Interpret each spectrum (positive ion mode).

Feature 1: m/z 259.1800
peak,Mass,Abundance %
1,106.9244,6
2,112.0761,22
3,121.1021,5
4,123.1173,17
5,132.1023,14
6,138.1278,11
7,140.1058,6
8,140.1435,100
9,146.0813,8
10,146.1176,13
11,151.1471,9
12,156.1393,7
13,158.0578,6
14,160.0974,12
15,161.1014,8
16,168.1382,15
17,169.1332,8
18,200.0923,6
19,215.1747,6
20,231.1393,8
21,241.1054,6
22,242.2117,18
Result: Best ion formula, uncertain: C16H23N2O+. (p = 0.83). Retention time: 241 s.
Peak formulas, by exact mass: m/z 112.0761 C6H10NO+; m/z 121.1021 C9H13+; m/z 123.1173 C9H15+; m/z 138.1278 C9H16N+; m/z 140.1058 C8H14NO+; m/z 140.1435 C9H18N+; m/z 151.1471 C11H19+; m/z 156.1393 C9H18NO+; m/z 168.1382 C10H18NO+ (C6H5N lost); m/z 169.1332 C9H17N2O+ (C7H6 lost)

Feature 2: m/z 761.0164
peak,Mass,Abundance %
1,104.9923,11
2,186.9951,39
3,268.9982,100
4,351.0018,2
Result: Probably not a sample metabolite as such: salt cluster ion, C18H27O18Na10+. (p = 0.85). Retention time: 201 s.

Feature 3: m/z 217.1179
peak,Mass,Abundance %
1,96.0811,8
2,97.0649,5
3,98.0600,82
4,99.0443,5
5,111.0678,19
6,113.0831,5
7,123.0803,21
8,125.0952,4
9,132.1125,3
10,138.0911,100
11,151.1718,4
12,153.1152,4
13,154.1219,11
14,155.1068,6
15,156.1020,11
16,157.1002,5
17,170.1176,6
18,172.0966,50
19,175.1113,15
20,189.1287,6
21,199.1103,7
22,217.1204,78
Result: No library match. Ranked ion formulas (unconfirmed): C9H17N2O4+ 0.89. The first would be C9H16N2O4 as [M+H]+. Assuming C9H17N2O4+: main product ions: 172.0966 C8H14NO3+, 156.1020 C8H14NO2+, 138.0911 C8H12NO+, 125.0952 C8H13O+, 123.0803 C8H11O+, 99.0443 C5H7O2+, 98.0600 C5H8NO+, 97.0649 C6H9O+, 96.0811 C6H10N+. Losses from the precursor: CH3NO to 172.0966. Retention time: 258 s.

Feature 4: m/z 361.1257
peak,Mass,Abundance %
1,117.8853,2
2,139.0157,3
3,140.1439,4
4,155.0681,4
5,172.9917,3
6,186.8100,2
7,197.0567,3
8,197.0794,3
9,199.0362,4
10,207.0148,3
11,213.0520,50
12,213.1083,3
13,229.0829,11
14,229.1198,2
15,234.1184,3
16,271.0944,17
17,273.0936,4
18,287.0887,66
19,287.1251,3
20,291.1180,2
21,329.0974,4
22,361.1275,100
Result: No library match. No formula scored well. Losses from the precursor: C5H8O4 to 229.0829. Low-mass fragments fit 140.1439 C9H18N+. Retention time: 206 s.

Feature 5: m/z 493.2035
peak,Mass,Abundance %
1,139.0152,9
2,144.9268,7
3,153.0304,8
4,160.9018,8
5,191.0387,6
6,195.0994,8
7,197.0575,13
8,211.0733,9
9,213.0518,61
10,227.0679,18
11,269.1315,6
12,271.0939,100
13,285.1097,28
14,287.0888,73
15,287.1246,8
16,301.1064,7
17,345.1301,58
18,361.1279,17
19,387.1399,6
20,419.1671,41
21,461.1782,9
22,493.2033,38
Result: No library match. Ranked ion formulas (unconfirmed): C23H34NaO10+ 0.15. Retention time: 207 s.

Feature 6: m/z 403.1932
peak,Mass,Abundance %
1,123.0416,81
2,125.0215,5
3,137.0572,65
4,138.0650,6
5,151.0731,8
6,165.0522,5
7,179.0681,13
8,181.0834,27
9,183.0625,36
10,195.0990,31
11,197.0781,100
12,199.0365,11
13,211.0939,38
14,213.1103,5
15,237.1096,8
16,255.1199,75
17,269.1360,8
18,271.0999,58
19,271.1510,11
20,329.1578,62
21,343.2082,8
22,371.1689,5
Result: Ion C17H32NaO9+, likely [M+Na]+ of C17H32O9; structure open. (p = 0.76). Retention time: 199 s.
Peak formulas, by exact mass: m/z 123.0416 C5H8NaO2+; m/z 125.0215 C4H6NaO3+; m/z 137.0572 C6H10NaO2+; m/z 151.0731 C7H12NaO2+; m/z 165.0522 C7H10NaO3+; m/z 179.0681 C8H12NaO3+; m/z 181.0834 C8H14NaO3+; m/z 183.0625 C7H12NaO4+; m/z 195.0990 C9H16NaO3+; m/z 197.0781 C8H14NaO4+; m/z 211.0939 C9H16NaO4+; m/z 213.1103 C9H18NaO4+; m/z 237.1096 C11H18NaO4+; m/z 255.1199 C11H20NaO5+; m/z 269.1360 C12H22NaO5+; m/z 271.1510 C12H24NaO5+; m/z 371.1689 C16H28NaO8+ (CH4O lost)

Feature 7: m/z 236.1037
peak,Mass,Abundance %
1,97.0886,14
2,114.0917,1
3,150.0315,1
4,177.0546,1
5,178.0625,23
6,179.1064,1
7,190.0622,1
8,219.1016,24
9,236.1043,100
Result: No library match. Ranked ion formulas (unconfirmed): C11H14N3O3+ 0.22; C14H15NNaO+ 0.09. Retention time: 215 s.

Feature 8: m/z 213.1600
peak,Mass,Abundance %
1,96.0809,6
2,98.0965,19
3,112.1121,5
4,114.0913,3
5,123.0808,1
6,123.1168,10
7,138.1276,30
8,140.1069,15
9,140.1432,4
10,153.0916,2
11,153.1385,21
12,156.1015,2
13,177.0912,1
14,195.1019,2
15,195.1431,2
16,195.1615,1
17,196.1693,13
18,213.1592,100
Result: Best ion formula, uncertain: C11H21N2O2+. (p = 0.73). Retention time: 237 s.
Peak formulas, by exact mass: m/z 96.0809 C6H10N+; m/z 98.0965 C6H12N+; m/z 112.1121 C7H14N+; m/z 114.0913 C6H12NO+ (C5H9NO lost); m/z 123.1168 C9H15+ (C2H6N2O2 lost); m/z 138.1276 C9H16N+ (C2H5NO2 lost); m/z 140.1069 C8H14NO+ (C3H7NO lost); m/z 140.1432 C9H18N+ (C2H3NO2 lost); m/z 153.0916 C9H13O2+ (C2H8N2 lost); m/z 153.1385 C9H17N2+ (C2H4O2 lost); m/z 156.1015 C8H14NO2+ (C3H7N lost); m/z 213.1592 C11H21N2O2+ precursor

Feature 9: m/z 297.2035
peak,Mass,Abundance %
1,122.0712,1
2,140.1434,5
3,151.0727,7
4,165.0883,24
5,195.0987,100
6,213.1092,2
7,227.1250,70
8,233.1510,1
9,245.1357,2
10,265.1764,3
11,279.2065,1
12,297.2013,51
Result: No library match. Ranked ion formulas (unconfirmed): C15H30NaO4+ 0.08. Retention time: 233 s.

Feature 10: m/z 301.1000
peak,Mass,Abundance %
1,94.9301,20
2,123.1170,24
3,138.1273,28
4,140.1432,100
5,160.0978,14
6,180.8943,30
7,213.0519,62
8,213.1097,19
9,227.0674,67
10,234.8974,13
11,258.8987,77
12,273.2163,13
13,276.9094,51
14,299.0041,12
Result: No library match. No formula scored well. Retention time: 207 s.

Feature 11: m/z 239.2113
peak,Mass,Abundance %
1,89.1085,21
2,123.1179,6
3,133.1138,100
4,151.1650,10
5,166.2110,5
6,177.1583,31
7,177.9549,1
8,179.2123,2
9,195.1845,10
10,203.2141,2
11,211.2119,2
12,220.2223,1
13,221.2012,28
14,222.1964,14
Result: Best ion formula, uncertain: C14H27N2O+. Another ion of the same compound would help confirm this. Much of the strong signal is not assigned to this ion. Retention time: 231 s.

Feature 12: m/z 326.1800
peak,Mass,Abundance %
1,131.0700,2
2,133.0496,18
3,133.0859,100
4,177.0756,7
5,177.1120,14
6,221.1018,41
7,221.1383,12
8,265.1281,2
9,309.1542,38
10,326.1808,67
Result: Tentatively 1,3,6,9,12,15,18-heptaoxacycloicosan-2-one, O=C1OCCOCCOCCOCCOCCOCCO1 (C13H24O8, [M+NH4]+). (p = 0.70). Retention time: 252 s.
Peak formulas, by exact mass: m/z 133.0496 C5H9O4+; m/z 133.0859 C6H13O3+; m/z 177.0756 C7H13O5+; m/z 177.1120 C8H17O4+; m/z 221.1018 C9H17O6+; m/z 221.1383 C10H21O5+; m/z 309.1542 C13H25O8+ (NH3 lost); m/z 326.1808 C13H28NO8+ precursor
Possible structures for C13H24O8 [M+NH4]+ (probability): 70% 1,3,6,9,12,15,18-heptaoxacycloicosan-2-one, O=C1OCCOCCOCCOCCOCCOCCO1; 5% 1,4,7,10,13,16-hexaoxacyclooctadecane-2-carboxylic acid, O=C(O)C1COCCOCCOCCOCCOCCO1; 25% not listed

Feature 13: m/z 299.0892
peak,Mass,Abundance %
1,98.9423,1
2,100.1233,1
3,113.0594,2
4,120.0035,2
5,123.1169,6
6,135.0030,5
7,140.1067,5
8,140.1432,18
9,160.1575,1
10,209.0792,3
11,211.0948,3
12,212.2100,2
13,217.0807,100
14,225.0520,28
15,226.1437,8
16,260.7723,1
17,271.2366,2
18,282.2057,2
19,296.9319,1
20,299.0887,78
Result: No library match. No formula scored well. Retention time: 204 s.

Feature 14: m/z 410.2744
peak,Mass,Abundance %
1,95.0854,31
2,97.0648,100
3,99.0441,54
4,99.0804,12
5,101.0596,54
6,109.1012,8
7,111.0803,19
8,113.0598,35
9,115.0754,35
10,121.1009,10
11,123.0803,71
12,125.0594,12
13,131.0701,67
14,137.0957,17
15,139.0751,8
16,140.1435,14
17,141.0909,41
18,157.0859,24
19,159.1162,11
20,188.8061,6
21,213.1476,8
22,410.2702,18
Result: Ion C19H40NO8+, likely [M+NH4]+ of C19H36O8; structure open. (p = 0.90). Retention time: 259 s.
Peak formulas, by exact mass: m/z 95.0854 C7H11+; m/z 97.0648 C6H9O+; m/z 99.0441 C5H7O2+; m/z 99.0804 C6H11O+; m/z 101.0596 C5H9O2+; m/z 109.1012 C8H13+; m/z 111.0803 C7H11O+; m/z 113.0598 C6H9O2+; m/z 115.0754 C6H11O2+; m/z 121.1009 C9H13+; m/z 123.0803 C8H11O+; m/z 125.0594 C7H9O2+; m/z 131.0701 C6H11O3+; m/z 137.0957 C9H13O+; m/z 139.0751 C8H11O2+; m/z 141.0909 C8H13O2+; m/z 157.0859 C8H13O3+; m/z 159.1162 C12H15+; m/z 213.1476 C12H21O3+; m/z 410.2702 C19H40NO8+ precursor

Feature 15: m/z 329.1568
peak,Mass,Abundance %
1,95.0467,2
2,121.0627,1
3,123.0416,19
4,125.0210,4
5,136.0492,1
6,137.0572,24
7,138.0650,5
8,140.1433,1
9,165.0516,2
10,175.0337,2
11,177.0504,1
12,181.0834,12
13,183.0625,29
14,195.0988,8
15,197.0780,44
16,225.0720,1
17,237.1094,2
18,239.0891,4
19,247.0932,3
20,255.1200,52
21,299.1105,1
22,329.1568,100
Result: Ion C14H26NaO7+, likely [M+Na]+ of C14H26O7; structure open. A better scan would help confirm this. (p = 0.77). Retention time: 198 s.
Peak formulas, by exact mass: m/z 123.0416 C5H8NaO2+; m/z 125.0210 C4H6NaO3+; m/z 137.0572 C6H10NaO2+; m/z 165.0516 C7H10NaO3+; m/z 181.0834 C8H14NaO3+; m/z 183.0625 C7H12NaO4+; m/z 195.0988 C9H16NaO3+; m/z 197.0780 C8H14NaO4+; m/z 239.0891 C10H16NaO5+ (C4H10O2 lost); m/z 255.1200 C11H20NaO5+ (C3H6O2 lost); m/z 329.1568 C14H26NaO7+ precursor

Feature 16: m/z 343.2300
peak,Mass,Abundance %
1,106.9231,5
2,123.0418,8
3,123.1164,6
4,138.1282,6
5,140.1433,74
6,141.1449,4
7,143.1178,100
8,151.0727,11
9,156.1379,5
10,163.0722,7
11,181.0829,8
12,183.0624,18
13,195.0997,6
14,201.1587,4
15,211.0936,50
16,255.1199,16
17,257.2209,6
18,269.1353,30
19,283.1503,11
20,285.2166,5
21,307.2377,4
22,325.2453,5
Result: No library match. No formula scored well. Low-mass fragments fit 140.1433 C9H18N+, 138.1282 C9H16N+, 123.1164 C9H15+. Retention time: 236 s.

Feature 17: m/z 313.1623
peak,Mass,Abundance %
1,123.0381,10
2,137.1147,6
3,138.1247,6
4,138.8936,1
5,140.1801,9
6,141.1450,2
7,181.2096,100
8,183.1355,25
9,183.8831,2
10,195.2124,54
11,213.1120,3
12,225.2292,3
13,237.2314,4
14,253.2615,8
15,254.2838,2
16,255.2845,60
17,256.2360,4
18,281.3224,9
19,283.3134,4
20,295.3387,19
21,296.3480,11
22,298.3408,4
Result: Best ion formula, uncertain: C14H26NaO6+. A better scan would help confirm this. Much of the strong signal is not assigned to this ion. Retention time: 244 s.

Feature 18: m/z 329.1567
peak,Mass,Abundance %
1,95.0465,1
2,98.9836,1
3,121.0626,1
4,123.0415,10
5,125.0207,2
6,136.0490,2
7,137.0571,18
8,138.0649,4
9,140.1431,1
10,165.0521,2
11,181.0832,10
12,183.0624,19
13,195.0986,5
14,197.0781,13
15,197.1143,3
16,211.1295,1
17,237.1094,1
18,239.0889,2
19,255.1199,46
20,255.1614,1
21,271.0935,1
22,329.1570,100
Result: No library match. Ranked ion formulas (unconfirmed): C14H26NaO7+ 0.13. Retention time: 259 s.

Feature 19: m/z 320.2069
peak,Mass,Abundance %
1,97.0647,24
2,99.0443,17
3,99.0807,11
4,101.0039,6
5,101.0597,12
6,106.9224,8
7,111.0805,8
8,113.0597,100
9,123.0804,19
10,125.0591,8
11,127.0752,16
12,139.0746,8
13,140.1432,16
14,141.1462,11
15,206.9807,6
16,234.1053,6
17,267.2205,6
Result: Best ion formula, uncertain: C15H30NO6+. A better scan would help confirm this. (p = 0.63). Retention time: 256 s.
Peak formulas, by exact mass: m/z 97.0647 C6H9O+; m/z 99.0443 C5H7O2+; m/z 99.0807 C6H11O+; m/z 101.0597 C5H9O2+; m/z 111.0805 C7H11O+; m/z 113.0597 C6H9O2+; m/z 123.0804 C8H11O+; m/z 125.0591 C7H9O2+; m/z 127.0752 C7H11O2+; m/z 139.0746 C8H11O2+

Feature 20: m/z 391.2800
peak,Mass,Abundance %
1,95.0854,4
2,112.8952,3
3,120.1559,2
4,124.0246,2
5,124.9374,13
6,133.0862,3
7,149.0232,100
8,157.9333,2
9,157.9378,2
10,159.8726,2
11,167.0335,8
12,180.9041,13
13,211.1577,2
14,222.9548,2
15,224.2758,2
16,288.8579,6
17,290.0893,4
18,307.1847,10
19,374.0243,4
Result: Best ion formula, uncertain: C24H39O4+. A better scan would help confirm this. (p = 0.87). Retention time: 224 s.
Peak formulas, by exact mass: m/z 149.0232 C8H5O3+; m/z 167.0335 C8H7O4+

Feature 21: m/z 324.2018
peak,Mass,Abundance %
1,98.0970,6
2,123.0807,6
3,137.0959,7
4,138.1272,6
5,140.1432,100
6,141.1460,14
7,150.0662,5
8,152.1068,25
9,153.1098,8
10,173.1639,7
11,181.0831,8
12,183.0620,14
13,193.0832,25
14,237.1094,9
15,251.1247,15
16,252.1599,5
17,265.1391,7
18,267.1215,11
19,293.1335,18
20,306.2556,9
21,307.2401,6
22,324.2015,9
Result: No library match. No formula scored well. Low-mass fragments fit 140.1432 C9H18N+, 138.1272 C9H16N+, 98.0970 C6H12N+. Retention time: 257 s.

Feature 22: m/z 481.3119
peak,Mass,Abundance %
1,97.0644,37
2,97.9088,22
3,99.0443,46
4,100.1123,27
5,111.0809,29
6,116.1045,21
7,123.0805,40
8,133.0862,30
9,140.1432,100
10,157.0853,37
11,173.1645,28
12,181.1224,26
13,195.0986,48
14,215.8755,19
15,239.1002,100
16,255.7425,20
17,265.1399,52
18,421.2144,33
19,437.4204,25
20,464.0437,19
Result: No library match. No formula scored well. Low-mass fragments fit 140.1432 C9H18N+, 111.0809 C7H11O+, 100.1123 C6H14N+. Retention time: 248 s.

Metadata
Organism or sample type: Homo sapiens
MS platform: LTQ Orbitrap Velos
Material: primary human airway epithelial cells
Treatment: mock infection
Method: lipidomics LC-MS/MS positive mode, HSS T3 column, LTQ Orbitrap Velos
Time: 12 h
Project: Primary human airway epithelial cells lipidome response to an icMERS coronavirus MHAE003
